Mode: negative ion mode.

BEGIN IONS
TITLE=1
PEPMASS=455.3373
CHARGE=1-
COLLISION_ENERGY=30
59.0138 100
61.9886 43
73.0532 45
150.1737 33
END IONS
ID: Tentative composition C26H47O6-. This scan alone may not settle the call. Some main peaks are unassigned, so the spectrum may be mixed. The spectrum may be mixed. Elutes at 1.7 min.

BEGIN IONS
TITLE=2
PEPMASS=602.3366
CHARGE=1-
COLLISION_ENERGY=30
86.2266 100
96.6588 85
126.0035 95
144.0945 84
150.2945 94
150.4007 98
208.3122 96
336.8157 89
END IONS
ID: Tentative composition C30H51NO9P-. The selected precursor is its M+2 isotope peak. Elutes at 1.9 min.

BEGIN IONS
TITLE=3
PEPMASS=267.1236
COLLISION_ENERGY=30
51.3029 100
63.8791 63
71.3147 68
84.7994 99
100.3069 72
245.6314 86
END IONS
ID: Tentative composition C14H19O5-. Another ion of the same compound would help confirm this. The spectrum may be mixed. Elutes at 1.9 min.

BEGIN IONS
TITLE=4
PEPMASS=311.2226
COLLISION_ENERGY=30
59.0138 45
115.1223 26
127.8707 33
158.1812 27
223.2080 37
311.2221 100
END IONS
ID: Tentative composition C18H31O4-. The spectrum may be mixed. Elutes at 1.8 min.

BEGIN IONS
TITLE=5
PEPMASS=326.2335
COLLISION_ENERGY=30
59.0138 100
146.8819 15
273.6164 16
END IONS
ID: Tentative composition C18H32NO4-. This scan alone may not settle the call. Elutes at 1.7 min.
Fragment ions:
  59.0138 C2H3O2-

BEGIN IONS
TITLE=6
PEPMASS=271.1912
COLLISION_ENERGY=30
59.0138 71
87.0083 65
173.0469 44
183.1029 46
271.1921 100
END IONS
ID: Tentative composition C15H27O4-. The spectrum may be mixed. Elutes at 1.8 min.
Fragment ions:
  271.1921 C15H27O4- (precursor)
  183.1029 C10H15O3-
  87.0083 C3H3O3-
  59.0138 C2H3O2-

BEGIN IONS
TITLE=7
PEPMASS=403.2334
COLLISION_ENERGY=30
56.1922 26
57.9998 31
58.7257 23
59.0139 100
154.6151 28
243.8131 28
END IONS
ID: Tentative composition C20H35O8-. Some main peaks are unassigned, so the spectrum may be mixed. The spectrum may be mixed. Elutes at 1.7 min.

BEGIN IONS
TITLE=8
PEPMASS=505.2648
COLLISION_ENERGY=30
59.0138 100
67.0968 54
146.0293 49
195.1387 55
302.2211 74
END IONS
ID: Tentative composition C24H41O11-. Another ion of the same compound would help confirm this. Some main peaks are unassigned, so the spectrum may be mixed. The spectrum may be mixed. Elutes at 1.8 min.

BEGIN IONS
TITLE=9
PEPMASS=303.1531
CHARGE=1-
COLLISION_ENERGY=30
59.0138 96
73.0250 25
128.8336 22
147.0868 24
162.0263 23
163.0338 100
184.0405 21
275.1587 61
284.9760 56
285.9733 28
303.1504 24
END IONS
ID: Precursor loses CO to 275.1587. The spectrum may be mixed. Elutes at 2.0 min.

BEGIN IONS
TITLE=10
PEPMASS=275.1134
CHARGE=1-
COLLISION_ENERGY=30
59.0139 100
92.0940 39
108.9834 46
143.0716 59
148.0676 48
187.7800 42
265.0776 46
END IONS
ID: The ion is C12H19O7-. This scan alone may not settle the call. The spectrum may be mixed. Elutes at 1.7 min.

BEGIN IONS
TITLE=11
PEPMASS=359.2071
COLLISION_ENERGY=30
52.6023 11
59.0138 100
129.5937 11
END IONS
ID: The ion is C18H31O7-. This scan alone may not settle the call. The spectrum may be mixed. Elutes at 1.7 min.
Fragment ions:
  59.0138 C2H3O2-

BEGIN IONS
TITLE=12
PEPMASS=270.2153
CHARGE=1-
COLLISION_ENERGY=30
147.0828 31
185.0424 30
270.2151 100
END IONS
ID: The ion is C16H29O3-. The selected precursor is its M+1 isotope peak. Elutes at 1.8 min.

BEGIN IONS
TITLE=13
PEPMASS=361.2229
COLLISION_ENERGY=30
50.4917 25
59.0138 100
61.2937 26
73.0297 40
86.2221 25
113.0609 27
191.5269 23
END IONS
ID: The ion is C18H33O7-. The spectrum may be mixed. Elutes at 1.8 min.
Fragment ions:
  113.0609 C6H9O2-
  73.0297 C3H5O2-
  59.0138 C2H3O2-

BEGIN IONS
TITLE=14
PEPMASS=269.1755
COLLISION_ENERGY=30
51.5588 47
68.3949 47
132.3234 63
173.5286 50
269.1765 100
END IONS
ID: The ion is C15H25O4-. This scan alone may not settle the call. The spectrum may be mixed. Elutes at 1.7 min.

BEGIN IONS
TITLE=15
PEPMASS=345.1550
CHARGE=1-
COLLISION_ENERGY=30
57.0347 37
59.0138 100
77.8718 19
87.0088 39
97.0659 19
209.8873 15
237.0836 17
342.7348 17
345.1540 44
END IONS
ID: Tentative composition C16H25O8-. Elutes at 1.9 min.
Fragment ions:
  345.1540 C16H25O8- (precursor)
  97.0659 C6H9O-
  87.0088 C3H3O3-
  59.0138 C2H3O2-
  57.0347 C3H5O-

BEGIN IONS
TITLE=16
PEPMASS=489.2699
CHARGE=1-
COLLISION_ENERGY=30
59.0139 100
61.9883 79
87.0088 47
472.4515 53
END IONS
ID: Tentative composition C24H41O10-. Another ion of the same compound would help confirm this. Elutes at 1.7 min.
Fragment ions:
  87.0088 C3H3O3-
  59.0139 C2H3O2-

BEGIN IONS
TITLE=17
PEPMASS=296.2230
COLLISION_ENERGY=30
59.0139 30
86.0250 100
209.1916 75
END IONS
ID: Tentative composition C17H30NO3-. The spectrum may be mixed. Elutes at 1.8 min.
Fragment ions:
  209.1916 C14H25O-
  86.0250 C3H4NO2-
  59.0139 C2H3O2-

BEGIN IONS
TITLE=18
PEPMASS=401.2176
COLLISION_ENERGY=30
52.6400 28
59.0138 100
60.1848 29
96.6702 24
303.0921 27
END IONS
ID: The ion is C20H33O8-. This scan alone may not settle the call. Some main peaks are unassigned, so the spectrum may be mixed. The spectrum may be mixed. Elutes at 1.9 min.

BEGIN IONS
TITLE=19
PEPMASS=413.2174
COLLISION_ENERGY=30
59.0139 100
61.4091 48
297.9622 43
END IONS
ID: Tentative composition C21H33O8-. This scan alone may not settle the call. The spectrum may be mixed. Elutes at 1.7 min.
Fragment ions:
  59.0139 C2H3O2-

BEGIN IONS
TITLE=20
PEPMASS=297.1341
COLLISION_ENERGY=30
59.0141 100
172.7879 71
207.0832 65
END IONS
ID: Tentative composition C15H21O6-. This scan alone may not settle the call. The spectrum may be mixed. Elutes at 1.9 min.

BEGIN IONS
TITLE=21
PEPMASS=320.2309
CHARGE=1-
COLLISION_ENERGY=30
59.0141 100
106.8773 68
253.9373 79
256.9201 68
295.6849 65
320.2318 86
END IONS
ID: The ion is C20H31O3-. The selected precursor is its M+1 isotope peak. Elutes at 1.7 min.

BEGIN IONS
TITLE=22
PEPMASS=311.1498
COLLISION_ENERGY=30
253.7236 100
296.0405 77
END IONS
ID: Tentative composition C16H23O6-. Another ion of the same compound would help confirm this. The spectrum may be mixed. Elutes at 1.7 min.

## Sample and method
Sample origin: Caenorhabditis elegans
Mass spectrometer: Thermo Orbitrap ID-X Tribrid
Run details: medium: NGM plates with OP50, 51 mM NaCl; method: negative mode lipidomics, C18; genotype: wild type; material: whole worms (day 1 adults); time: day 1 adult; sample source: C.Elegans tissue
Study: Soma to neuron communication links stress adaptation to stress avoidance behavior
